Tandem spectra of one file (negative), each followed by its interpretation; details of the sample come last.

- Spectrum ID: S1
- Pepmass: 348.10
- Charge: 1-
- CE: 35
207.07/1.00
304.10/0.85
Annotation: Tentatively Ampicillin, CC1(C)SC2C(NC(=O)C(N)c3ccccc3)C(=O)N2C1C(=O)O or a related isomer (C16H19N3O4S, [M-H]-). A better scan would help confirm this. (p = 0.68). It comes off at 627 s.
Chance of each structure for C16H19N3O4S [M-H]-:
- Ampicillin, CC1(C)SC2C(NC(=O)C(N)c3ccccc3)C(=O)N2C1C(=O)O: 68%
- Penicillin T, CC1(C)SC2C(NC(=O)Cc3ccc(N)cc3)C(=O)N2C1C(=O)O: 3%
- none of these: 29%

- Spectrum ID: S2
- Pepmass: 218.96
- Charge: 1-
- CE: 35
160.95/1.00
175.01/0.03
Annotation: Best ion formula, uncertain: C8H5Cl2O3-. A better scan would help confirm this. It comes off at 616 s.

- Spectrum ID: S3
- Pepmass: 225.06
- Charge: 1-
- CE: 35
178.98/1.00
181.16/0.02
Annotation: Best ion formula, uncertain: C7H13O8-. Another ion of the same compound would help confirm this. It comes off at 624 s.

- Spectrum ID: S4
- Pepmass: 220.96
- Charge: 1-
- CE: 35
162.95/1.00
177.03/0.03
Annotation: Composition C8H5Cl2O3-; not identified further. The selected precursor is its M+2 isotope peak. It comes off at 626 s.

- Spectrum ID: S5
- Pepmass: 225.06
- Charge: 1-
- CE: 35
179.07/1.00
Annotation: Best ion formula, uncertain: C7H13O8-. Another ion of the same compound would help confirm this. It comes off at 627 s.

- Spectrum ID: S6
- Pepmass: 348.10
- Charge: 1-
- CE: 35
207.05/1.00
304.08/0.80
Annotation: Tentatively Ampicillin, CC1(C)SC2C(NC(=O)C(N)c3ccccc3)C(=O)N2C1C(=O)O or a related isomer (C16H19N3O4S, [M-H]-). A better scan would help confirm this. (p = 0.68). It comes off at 625 s.
Chance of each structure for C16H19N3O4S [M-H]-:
- Ampicillin, CC1(C)SC2C(NC(=O)C(N)c3ccccc3)C(=O)N2C1C(=O)O: 68%
- Penicillin T, CC1(C)SC2C(NC(=O)Cc3ccc(N)cc3)C(=O)N2C1C(=O)O: 3%
- none of these: 29%

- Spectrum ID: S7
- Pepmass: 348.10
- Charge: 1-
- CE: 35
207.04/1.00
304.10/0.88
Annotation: Tentatively Ampicillin, CC1(C)SC2C(NC(=O)C(N)c3ccccc3)C(=O)N2C1C(=O)O or a related isomer (C16H19N3O4S, [M-H]-). A better scan would help confirm this. (p = 0.54). It comes off at 614 s.
Chance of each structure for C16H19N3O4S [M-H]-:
- Ampicillin, CC1(C)SC2C(NC(=O)C(N)c3ccccc3)C(=O)N2C1C(=O)O: 54%
- Penicillin T, CC1(C)SC2C(NC(=O)Cc3ccc(N)cc3)C(=O)N2C1C(=O)O: 4%
- none of these: 42%

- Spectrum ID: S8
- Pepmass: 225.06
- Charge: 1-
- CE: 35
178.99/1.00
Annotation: Best ion formula, uncertain: C7H13O8-. Another ion of the same compound would help confirm this. It comes off at 613 s.

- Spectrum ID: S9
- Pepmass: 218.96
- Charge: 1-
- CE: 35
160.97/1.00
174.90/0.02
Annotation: Composition C8H5Cl2O3-; not identified further. A better scan would help confirm this. It comes off at 614 s.

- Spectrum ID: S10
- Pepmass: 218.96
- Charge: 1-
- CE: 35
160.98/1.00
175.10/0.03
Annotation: Best ion formula, uncertain: C8H5Cl2O3-. A better scan would help confirm this. It comes off at 620 s.

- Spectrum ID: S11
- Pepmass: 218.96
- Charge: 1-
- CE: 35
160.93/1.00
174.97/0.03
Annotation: Ion C8H5Cl2O3-, likely [M-H]- of C8H6Cl2O3; structure open. It comes off at 618 s.

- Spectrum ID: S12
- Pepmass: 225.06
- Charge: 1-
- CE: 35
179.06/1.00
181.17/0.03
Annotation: Best ion formula, uncertain: C7H13O8-. Another ion of the same compound would help confirm this. It comes off at 619 s.

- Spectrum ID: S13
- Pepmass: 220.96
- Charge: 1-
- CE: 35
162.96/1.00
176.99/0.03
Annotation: Composition C8H5Cl2O3-; not identified further. The selected precursor is its M+2 isotope peak. It comes off at 627 s.

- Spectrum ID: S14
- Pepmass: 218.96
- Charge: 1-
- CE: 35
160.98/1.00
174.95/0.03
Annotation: Best ion formula, uncertain: C8H5Cl2O3-. It comes off at 613 s.

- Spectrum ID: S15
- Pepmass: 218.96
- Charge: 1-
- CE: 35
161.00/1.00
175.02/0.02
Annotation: Best ion formula, uncertain: C8H5Cl2O3-. A better scan would help confirm this. It comes off at 623 s.

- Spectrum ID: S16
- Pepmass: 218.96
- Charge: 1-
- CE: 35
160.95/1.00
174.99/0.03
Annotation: Composition C8H5Cl2O3-; not identified further. A better scan would help confirm this. It comes off at 625 s.

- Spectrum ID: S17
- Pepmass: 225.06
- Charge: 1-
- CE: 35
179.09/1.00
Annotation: Best ion formula, uncertain: C7H13O8-. Another ion of the same compound would help confirm this. It comes off at 615 s.

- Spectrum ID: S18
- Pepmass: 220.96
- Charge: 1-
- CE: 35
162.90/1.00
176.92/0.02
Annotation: Composition C8H5Cl2O3-; not identified further. The selected precursor is its M+2 isotope peak. It comes off at 624 s.

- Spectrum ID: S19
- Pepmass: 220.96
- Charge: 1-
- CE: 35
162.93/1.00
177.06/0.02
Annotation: Best ion formula, uncertain: C8H5Cl2O3-. The selected precursor is its M+2 isotope peak. It comes off at 620 s.

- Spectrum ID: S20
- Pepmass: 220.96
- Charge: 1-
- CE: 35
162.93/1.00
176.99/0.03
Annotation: Tentatively 2,4-Dichlorophenoxyacetic acid, O=C(O)COc1ccc(Cl)cc1Cl (C8H6Cl2O3, [M-H]-). Class: Benzene and substituted derivatives. The selected precursor is its M+2 isotope peak. (p = 0.67). It comes off at 611 s.

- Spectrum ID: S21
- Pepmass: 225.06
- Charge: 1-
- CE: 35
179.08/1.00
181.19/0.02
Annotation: Best ion formula, uncertain: C7H13O8-. Another ion of the same compound would help confirm this. It comes off at 616 s.

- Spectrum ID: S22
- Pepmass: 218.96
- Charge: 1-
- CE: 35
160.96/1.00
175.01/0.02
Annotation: Tentatively 2,4-Dichlorophenoxyacetic acid, O=C(O)COc1ccc(Cl)cc1Cl (C8H6Cl2O3, [M-H]-). Class: Benzene and substituted derivatives. (p = 0.65). It comes off at 627 s.
Chance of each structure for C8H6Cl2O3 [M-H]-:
- 2,4-Dichlorophenoxyacetic acid, O=C(O)COc1ccc(Cl)cc1Cl: 65%
- none of these: 35%

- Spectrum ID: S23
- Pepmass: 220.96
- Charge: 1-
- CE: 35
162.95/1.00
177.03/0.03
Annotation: Composition C8H5Cl2O3-; not identified further. The selected precursor is its M+2 isotope peak. It comes off at 619 s.

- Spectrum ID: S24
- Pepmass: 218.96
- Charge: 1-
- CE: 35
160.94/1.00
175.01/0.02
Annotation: Composition C8H5Cl2O3-; not identified further. A better scan would help confirm this. It comes off at 622 s.

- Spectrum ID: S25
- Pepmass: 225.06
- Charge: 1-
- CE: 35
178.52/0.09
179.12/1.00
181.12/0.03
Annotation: Best ion formula, uncertain: C7H13O8-. Another ion of the same compound would help confirm this. It comes off at 625 s.

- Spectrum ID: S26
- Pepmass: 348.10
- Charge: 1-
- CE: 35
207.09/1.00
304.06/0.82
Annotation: Tentatively Ampicillin, CC1(C)SC2C(NC(=O)C(N)c3ccccc3)C(=O)N2C1C(=O)O or a related isomer (C16H19N3O4S, [M-H]-). A better scan would help confirm this. (p = 0.54). It comes off at 618 s.
Chance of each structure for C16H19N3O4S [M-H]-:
- Ampicillin, CC1(C)SC2C(NC(=O)C(N)c3ccccc3)C(=O)N2C1C(=O)O: 54%
- Penicillin T, CC1(C)SC2C(NC(=O)Cc3ccc(N)cc3)C(=O)N2C1C(=O)O: 4%
- none of these: 42%

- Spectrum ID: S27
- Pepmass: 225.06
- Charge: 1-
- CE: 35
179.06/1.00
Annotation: Best ion formula, uncertain: C7H13O8-. (p = 0.68). It comes off at 629 s.

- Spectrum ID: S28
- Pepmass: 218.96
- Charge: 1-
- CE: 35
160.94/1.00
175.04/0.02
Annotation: Best ion formula, uncertain: C8H5Cl2O3-. A better scan would help confirm this. It comes off at 611 s.

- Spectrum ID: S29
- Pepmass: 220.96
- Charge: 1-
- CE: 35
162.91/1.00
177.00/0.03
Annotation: Composition C8H5Cl2O3-; not identified further. The selected precursor is its M+2 isotope peak. It comes off at 622 s.

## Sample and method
Listed for the study as a whole: Jatropha curcas, blank sample
MS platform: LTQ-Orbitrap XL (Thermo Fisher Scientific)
This injection: isolate: KDRI2022_SE15_JC0001; tissue: fruit; dev stage: stage 1 (female flower-buds); organism: Jatropha curcas
Data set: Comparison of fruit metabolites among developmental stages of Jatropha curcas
